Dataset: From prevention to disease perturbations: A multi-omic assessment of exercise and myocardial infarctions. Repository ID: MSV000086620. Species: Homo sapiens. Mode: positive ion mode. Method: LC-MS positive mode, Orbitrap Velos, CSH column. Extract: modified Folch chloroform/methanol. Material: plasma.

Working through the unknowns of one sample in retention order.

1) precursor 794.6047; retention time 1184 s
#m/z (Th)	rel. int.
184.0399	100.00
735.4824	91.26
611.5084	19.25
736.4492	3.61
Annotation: Best ion formula, uncertain: C46H85NO7P+. A better scan would help confirm this.

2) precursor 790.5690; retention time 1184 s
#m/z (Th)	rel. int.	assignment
731.4986	100.00	C41H73NaO7P+ (loss of C3H9N)
607.5063	35.82
790.5717	18.55	C44H82NNaO7P+ (precursor)
585.5241	15.49	C39H69O3+
732.5017	15.26
146.9818	14.53	C2H5NaO4P+
608.5099	5.23
586.5277	2.30
Annotation: C44H82NNaO7P+; most likely C44H82NO7P as [M+Na]+. No structure assigned. Class: Glycerophospholipids. (p = 0.74)

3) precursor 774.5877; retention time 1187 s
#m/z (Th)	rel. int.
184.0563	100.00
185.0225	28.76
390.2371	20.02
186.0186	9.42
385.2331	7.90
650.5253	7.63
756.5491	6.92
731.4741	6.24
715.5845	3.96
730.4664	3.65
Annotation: Best ion formula, uncertain: C46H80NO8+. A better scan would help confirm this.

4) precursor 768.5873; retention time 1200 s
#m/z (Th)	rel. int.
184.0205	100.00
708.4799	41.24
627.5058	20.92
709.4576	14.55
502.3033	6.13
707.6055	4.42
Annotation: Best ion formula, uncertain: C44H83NO7P+. Much of the strong signal is not assigned to this ion.

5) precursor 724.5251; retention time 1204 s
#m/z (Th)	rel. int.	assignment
364.2639	100.00	C25H34NO+
361.3333	30.42	C24H43NO+•
706.5673	14.81
599.5231	4.38
266.3035	2.81
600.5255	2.38
583.4950	2.31
Annotation: Best ion formula, uncertain: C41H75NO7P+. Class: Glycerophospholipids. (p = 0.81)

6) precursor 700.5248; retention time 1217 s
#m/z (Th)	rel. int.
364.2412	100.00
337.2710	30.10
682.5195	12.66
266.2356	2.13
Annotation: The ion is C39H75NO7P+.

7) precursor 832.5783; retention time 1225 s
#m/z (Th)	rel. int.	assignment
649.5160	100.00
146.9815	43.04	C2H5NaO4P+
627.5325	17.29
773.5109	16.66	C43H75NaO8P+ (loss of C3H9N)
341.3035	7.27	C21H41O3+
789.7365	3.81
729.8535	3.80
151.8363	3.71
406.4129	3.70
599.8665	3.68
461.0608	3.56
187.0817	3.50
606.0639	3.36
253.7929	3.34
115.0027	3.27
185.1981	3.17
421.0581	3.07
327.9760	2.93
264.2544	2.85
465.4768	2.85
Annotation: The ion is C46H84NNaO8P+. Class: Glycerophospholipids. (p = 0.91)

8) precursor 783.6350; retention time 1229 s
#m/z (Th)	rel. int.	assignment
184.0844	100.00	C8H12N2O3+•
765.6863	20.97
724.5479	11.60
723.5668	10.60	C43H80O6P+ (loss of C2H8N2)
599.5975	2.22
Annotation: C45H88N2O6P+; most likely C45H87N2O6P as [M+H]+. No structure assigned. Class: Sphingolipids. A better scan would help confirm this. (p = 0.85)

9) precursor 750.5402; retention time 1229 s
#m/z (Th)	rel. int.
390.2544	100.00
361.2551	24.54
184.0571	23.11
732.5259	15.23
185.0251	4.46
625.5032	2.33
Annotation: Best ion formula, uncertain: C43H77NO7P+.

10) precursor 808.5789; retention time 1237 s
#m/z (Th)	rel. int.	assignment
625.5159	100.00
749.5074	66.65	C41H75NaO8P+ (loss of C3H9N)
146.9817	59.18	C2H5NaO4P+
808.5798	37.77	C44H84NNaO8P+ (precursor)
603.5342	26.27	C39H71O4+
184.0703	11.25
676.0565	4.96
588.5477	4.43
464.9075	4.28
788.1389	4.17
130.1028	3.98
794.0944	3.95
276.1042	3.85
309.9070	3.78
574.8606	3.76
608.8392	3.75
608.8900	3.61
Annotation: Best ion formula, uncertain: C44H84NNaO8P+. Class: Glycerophospholipids. (p = 0.64)

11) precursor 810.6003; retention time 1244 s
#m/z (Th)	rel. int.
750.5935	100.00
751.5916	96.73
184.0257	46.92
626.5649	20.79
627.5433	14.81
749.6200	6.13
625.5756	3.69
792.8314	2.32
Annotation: Best ion formula, uncertain: C46H85NO8P+. A better scan would help confirm this.

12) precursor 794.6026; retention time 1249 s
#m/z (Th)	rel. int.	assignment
184.0275	100.00	C8H9O3P+•
653.5056	26.90
554.3298	13.40
480.2928	2.92
Annotation: Best ion formula, uncertain: C46H85NO7P+. Class: Glycerophospholipids. A better scan would help confirm this. (p = 0.81)

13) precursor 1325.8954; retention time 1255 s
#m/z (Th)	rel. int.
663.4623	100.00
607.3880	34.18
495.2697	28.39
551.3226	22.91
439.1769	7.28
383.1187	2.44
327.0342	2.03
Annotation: Best ion formula, uncertain: C84H127O8P2+. Another ion of the same compound would help confirm this. Much of the strong signal is not assigned to this ion.

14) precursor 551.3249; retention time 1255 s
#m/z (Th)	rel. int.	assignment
495.2657	100.00	C30H40O4P+ (loss of C4H8)
439.2031	82.52	C26H32O4P+ (loss of C8H16)
496.2689	52.05
440.2065	33.18
383.1407	27.10	C22H24O4P+ (loss of C12H24)
384.1441	8.47
327.0778	3.85
551.3290	3.67	C34H48O4P+ (precursor)
Annotation: C34H48O4P+; most likely C34H47O4P as [M+H]+. No structure assigned. Class: Organic phosphoric acids and derivatives. A better scan would help confirm this. (p = 0.74).
Structure candidates for C34H47O4P [M+H]+, most likely first: bis(2,4-ditert-butylphenyl) phenyl phosphate, CC(C)(C)c1ccc(OP(=O)(Oc2ccccc2)Oc2ccc(C(C)(C)C)cc2C(C)(C)C)c(C(C)(C)C)c1 (0.39) | other (0.61)

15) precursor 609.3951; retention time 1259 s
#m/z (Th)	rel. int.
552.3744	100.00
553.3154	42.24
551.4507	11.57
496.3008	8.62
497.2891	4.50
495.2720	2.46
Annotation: Best ion formula, uncertain: C38H56O4P+. What was isolated is the M+2 isotope of that ion.

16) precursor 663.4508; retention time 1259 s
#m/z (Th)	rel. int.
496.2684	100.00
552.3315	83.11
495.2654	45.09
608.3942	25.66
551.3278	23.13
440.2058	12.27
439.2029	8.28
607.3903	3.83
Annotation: [M+H]+ of C42H63O4P, probably Tris(2,4-di-tert-butylphenyl)phosphate, CC(C)(C)c1ccc(OP(=O)(Oc2ccc(C(C)(C)C)cc2C(C)(C)C)Oc2ccc(C(C)(C)C)cc2C(C)(C)C)c(C(C)(C)C)c1.

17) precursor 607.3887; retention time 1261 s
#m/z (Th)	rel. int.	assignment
495.2651	100.00	C30H40O4P+ (loss of C8H16)
551.3281	25.34	C34H48O4P+ (loss of C4H8)
439.2027	24.07	C26H32O4P+ (loss of C12H24)
383.1402	2.50
607.3893	2.02	C38H56O4P+ (precursor)
Annotation: C38H56O4P+; most likely C38H55O4P as [M+H]+. No structure assigned. Class: Organic phosphoric acids and derivatives. (p = 0.88).
Structure candidates for C38H55O4P [M+H]+, most likely first: CC(C)(C)c1ccc(OP(=O)(Oc2ccc(C(C)(C)C)cc2C(C)(C)C)Oc2ccc(C(C)(C)C)cc2C(C)(C)C)cc1 (in silico) (0.16) | (2-tert-butylphenyl) bis(2,4-ditert-butylphenyl) phosphate, CC(C)(C)c1ccc(OP(=O)(Oc2ccccc2C(C)(C)C)Oc2ccc(C(C)(C)C)cc2C(C)(C)C)c(C(C)(C)C)c1 (0.04) | other (0.80)

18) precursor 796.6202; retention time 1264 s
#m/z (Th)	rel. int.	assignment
184.0163	100.00	C7H7NO3P+
737.5181	66.06
613.5455	13.78
Annotation: Best ion formula, uncertain: C46H87NO7P+. Class: Glycerophospholipids. (p = 0.78)

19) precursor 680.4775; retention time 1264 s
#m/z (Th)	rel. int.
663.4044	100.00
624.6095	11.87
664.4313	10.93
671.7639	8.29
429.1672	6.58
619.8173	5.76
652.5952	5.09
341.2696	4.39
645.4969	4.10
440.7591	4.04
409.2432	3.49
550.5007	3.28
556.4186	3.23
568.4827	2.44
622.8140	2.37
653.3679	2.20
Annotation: Best ion formula, uncertain: C42H67NO4P+. Another ion of the same compound would help confirm this. Much of the strong signal is not assigned to this ion.
